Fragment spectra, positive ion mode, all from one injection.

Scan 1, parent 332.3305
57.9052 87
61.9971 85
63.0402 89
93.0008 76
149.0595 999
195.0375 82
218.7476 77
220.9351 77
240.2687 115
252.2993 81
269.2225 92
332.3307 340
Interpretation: Tentative composition C23H42N+. Some main peaks are unassigned, so the spectrum may be mixed. The spectrum may be mixed. tR 4.0 min. CE 30.

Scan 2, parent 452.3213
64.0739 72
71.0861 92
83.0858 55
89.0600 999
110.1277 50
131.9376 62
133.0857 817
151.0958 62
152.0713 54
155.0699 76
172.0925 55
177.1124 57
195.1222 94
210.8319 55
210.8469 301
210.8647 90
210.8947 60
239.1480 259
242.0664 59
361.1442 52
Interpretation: Tentative composition C22H46NO8+. Estimated probability 0.64. The spectrum may be mixed. tR 4.1 min. CE 30.
Peaks: 195.1222 C8H19O5+; 177.1124 C8H17O4+; 155.0699 C8H11O3+; 152.0713 C8H10NO2+; 151.0958 C6H15O4+; 133.0857 C6H13O3+; 89.0600 C4H9O2+; 83.0858 C6H11+; 71.0861 C5H11+

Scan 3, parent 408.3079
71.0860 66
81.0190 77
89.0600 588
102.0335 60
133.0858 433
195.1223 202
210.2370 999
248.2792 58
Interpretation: Tentative composition C22H43NNaO4+. Estimated probability 0.65. The spectrum may be mixed. tR 4.1 min. CE 30.
Chance of each structure for C22H43NO4 [M+Na]+: CCCCCCCCCCCCCCCCC(O)CC(=O)NC(C)C(=O)O (in silico): 0.11; not listed: 0.89
Peaks: 102.0335 C7H4N+; 81.0190 CH5O4+; 71.0860 C5H11+

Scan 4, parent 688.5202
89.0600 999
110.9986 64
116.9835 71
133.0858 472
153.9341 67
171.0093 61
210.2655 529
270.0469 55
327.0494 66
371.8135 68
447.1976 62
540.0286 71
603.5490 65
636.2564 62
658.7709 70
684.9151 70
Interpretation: Tentative composition C34H74NO12+. Estimated probability 0.53. tR 4.0 min. CE 30.
Chance of each structure for C34H70O12 [M+NH4]+: CCCCCCCCCCCCOCCOCCOCCOCCOCCOCCOCCOCCOCCOCCOCCO: 0.17; CCCCCCCOCCOCCOCCOCCOCCOCCOCCOCCOCCOCCOCCOCCCCC: 0.03; CCCCCCCCCOCCOCCOCCOCCOCCOCCOCCOCCOCCOCCOCCOCCC: 0.03; not listed: 0.77
Peaks: 133.0858 C6H13O3+; 89.0600 C4H9O2+

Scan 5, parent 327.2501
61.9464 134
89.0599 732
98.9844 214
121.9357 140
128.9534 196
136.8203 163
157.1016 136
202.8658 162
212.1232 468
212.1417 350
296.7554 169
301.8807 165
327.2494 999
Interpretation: Tentative composition C17H36NaO4+. Another ion of the same compound would help confirm this. The spectrum may be mixed. tR 4.0 min. CE 30.

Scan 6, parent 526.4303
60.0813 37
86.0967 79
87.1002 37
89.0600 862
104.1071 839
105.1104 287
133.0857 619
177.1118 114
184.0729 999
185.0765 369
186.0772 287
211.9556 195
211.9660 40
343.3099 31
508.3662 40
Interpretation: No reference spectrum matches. Formula: undetermined. Low-mass fragments fit 133.0857 C6H13O3+, 104.1071 C5H14NO+, 89.0600 C4H9O2+, 86.0967 C5H12N+. Commonly read as 133.0857 (polyethylene glycol unit), 104.1071 (choline), 89.0600 (polyethylene glycol unit), though other structures fit. The spectrum may be mixed. tR 4.0 min. CE 30.

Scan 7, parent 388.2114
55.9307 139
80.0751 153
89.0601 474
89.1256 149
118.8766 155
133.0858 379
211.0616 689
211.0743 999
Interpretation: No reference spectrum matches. Formula: undetermined. Low-mass fragments fit 133.0858 C6H13O3+, 89.0601 C4H9O2+. Commonly read as 133.0858 (polyethylene glycol unit), 89.0601 (polyethylene glycol unit), though other structures fit. tR 4.1 min. CE 30.

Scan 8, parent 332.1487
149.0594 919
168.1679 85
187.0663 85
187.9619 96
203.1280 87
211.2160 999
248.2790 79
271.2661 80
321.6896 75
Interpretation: Tentative composition C18H22NO5+. Another ion of the same compound would help confirm this. tR 3.9 min. CE 30.

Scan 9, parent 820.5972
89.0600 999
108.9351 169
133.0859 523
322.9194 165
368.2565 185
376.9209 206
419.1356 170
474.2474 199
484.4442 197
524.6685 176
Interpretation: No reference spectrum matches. Formula: undetermined. Low-mass fragments fit 133.0859 C6H13O3+, 89.0600 C4H9O2+. Commonly read as 133.0859 (polyethylene glycol unit), 89.0600 (polyethylene glycol unit), though other structures fit. tR 4.0 min. CE 30.

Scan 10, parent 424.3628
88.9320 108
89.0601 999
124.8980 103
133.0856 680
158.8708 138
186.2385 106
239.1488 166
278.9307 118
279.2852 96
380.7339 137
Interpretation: [M+NH4]+ of C22H46O6; a weak lead is Laureth-5, CCCCCCCCCCCCOCCOCCOCCOCCOCCO or something close to it. A better scan would help confirm this. Estimated probability 0.53. tR 4.0 min. CE 30.
Chance of each structure for C22H46O6 [M+NH4]+: Laureth-5, CCCCCCCCCCCCOCCOCCOCCOCCOCCO: 0.53; not listed: 0.47
Peaks: 239.1488 C10H23O6+

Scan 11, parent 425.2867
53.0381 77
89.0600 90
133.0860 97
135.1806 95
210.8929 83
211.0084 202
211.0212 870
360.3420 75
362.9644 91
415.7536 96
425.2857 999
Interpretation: Tentative composition C22H42NaO6+. Another ion of the same compound would help confirm this. The spectrum may be mixed. tR 4.1 min. CE 30.

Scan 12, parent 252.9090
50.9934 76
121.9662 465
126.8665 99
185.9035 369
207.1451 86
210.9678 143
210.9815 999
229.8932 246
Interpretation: Reads as inorganic or metal-containing ion. Estimated probability 0.65. tR 4.1 min. CE 30.

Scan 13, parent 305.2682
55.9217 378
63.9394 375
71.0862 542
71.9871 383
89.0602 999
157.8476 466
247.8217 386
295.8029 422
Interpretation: Tentative composition C17H37O4+. Some main peaks are unassigned, so the spectrum may be mixed. tR 3.9 min. CE 30.

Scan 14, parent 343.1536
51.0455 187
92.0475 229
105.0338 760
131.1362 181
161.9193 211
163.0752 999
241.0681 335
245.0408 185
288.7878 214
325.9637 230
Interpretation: [M+H]+ of C20H22O5; a weak lead is Di(propylene glycol) dibenzoate, CC(COCC(C)OC(=O)c1ccccc1)OC(=O)c1ccccc1 or something close to it. Estimated probability 0.69. The spectrum may be mixed. tR 4.2 min. CE 30.
Chance of each structure for C20H22O5 [M+H]+: Di(propylene glycol) dibenzoate, CC(COCC(C)OC(=O)c1ccccc1)OC(=O)c1ccccc1: 0.46; 2-(2-benzoyloxypropoxy)propyl benzoate, CC(COC(=O)c1ccccc1)OCC(C)OC(=O)c1ccccc1: 0.22; 3-(3-benzoyloxypropoxy)propyl benzoate, O=C(OCCCOCCCOC(=O)c1ccccc1)c1ccccc1: 0.09; 3-(2-benzoyloxypropoxy)propyl benzoate, CC(COCCCOC(=O)c1ccccc1)OC(=O)c1ccccc1: 0.07; not listed: 0.16
Peaks: 163.0752 C10H11O2+; 105.0338 C7H5O+

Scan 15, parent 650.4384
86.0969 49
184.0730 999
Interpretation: Likely the lipid PC 25:1;O (C33H64NO9P, [M+H]+). Estimated probability 0.80. tR 3.9 min. CE 30.
Peaks: 184.0730 C5H15NO4P+; 86.0969 C5H12N+

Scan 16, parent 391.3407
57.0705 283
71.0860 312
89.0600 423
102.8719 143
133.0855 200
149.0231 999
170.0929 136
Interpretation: Tentative composition C22H47O5+. The spectrum may be mixed. tR 4.1 min. CE 30.

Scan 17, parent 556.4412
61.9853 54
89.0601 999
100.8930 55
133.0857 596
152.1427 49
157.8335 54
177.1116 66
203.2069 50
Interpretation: [M+NH4]+ of C28H58O9; a weak lead is Octaethylene glycol monododecyl ether, CCCCCCCCCCCCOCCOCCOCCOCCOCCOCCOCCOCCO or something close to it. Class: Organooxygen compounds. Estimated probability 0.52. tR 4.1 min. CE 30.
Chance of each structure for C28H58O9 [M+NH4]+: Octaethylene glycol monododecyl ether, CCCCCCCCCCCCOCCOCCOCCOCCOCCOCCOCCOCCO: 0.41; not listed: 0.59
Peaks: 177.1116 C8H17O4+; 152.1427 C10H18N+; 133.0857 C6H13O3+; 89.0601 C4H9O2+

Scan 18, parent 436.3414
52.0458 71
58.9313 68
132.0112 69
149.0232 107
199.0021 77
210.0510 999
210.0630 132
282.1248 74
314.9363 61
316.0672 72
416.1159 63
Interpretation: Tentative composition C26H46NO4+. Some main peaks are unassigned, so the spectrum may be mixed. tR 4.0 min. CE 30.

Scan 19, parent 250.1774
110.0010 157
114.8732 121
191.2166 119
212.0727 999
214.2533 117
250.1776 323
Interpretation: Ion formula C13H25NNaO2+; adduct and structure open. Another ion of the same compound would help confirm this. Some main peaks are unassigned, so the spectrum may be mixed. tR 4.0 min. CE 30.

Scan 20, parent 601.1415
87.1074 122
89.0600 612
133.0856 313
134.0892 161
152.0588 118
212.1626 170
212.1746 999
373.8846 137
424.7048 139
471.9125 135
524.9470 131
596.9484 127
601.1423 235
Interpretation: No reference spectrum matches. Formula: undetermined. Low-mass fragments fit 133.0856 C6H13O3+, 89.0600 C4H9O2+. Commonly read as 133.0856 (polyethylene glycol unit), 89.0600 (polyethylene glycol unit), though other structures fit. The spectrum may be mixed. tR 3.9 min. CE 30.

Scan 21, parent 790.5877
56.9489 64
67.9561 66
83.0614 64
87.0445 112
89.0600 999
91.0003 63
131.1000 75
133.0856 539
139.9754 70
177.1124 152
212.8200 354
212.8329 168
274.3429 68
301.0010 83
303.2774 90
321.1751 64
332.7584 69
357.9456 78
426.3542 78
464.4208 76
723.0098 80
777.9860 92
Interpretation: Tentative composition C39H84NO14+. This spectrum alone may not be enough to confirm it. Estimated probability 0.74. tR 4.2 min. CE 30.
Chance of each structure for C39H80O14 [M+NH4]+: CCCCCCCCCCCCCOCCOCCOCCOCCOCCOCCOCCOCCOCCOCCOCCOCCOCCO: 0.17; CC(C)CCCCCCCCCCOCCOCCOCCOCCOCCOCCOCCOCCOCCOCCOCCOCCOCCO: 0.03; not listed: 0.80
Peaks: 177.1124 C8H17O4+; 133.0856 C6H13O3+; 89.0600 C4H9O2+; 87.0445 C4H7O2+

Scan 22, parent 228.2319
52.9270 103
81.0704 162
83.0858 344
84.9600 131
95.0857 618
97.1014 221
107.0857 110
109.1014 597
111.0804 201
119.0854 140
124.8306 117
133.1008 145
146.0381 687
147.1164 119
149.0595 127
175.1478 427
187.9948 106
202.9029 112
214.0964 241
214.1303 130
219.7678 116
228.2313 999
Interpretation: Tentative composition C14H30NO+. The spectrum may be mixed. tR 4.0 min. CE 30.

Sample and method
MS platform: Thermo Q Exactive HF-X Orbitrap
Study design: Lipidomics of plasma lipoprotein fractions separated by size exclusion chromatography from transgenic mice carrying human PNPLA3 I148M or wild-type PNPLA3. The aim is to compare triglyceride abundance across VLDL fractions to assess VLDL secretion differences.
Method: reversed phase C30, polarity switching
Run type: pooled QC
Run details: chromatography: Reversed phase; Thermo Accucore C30 (150 x 2.1 mm, 2.6 µm); sample source: Plasma VLDL Fraction; material: Blood (plasma)
Title: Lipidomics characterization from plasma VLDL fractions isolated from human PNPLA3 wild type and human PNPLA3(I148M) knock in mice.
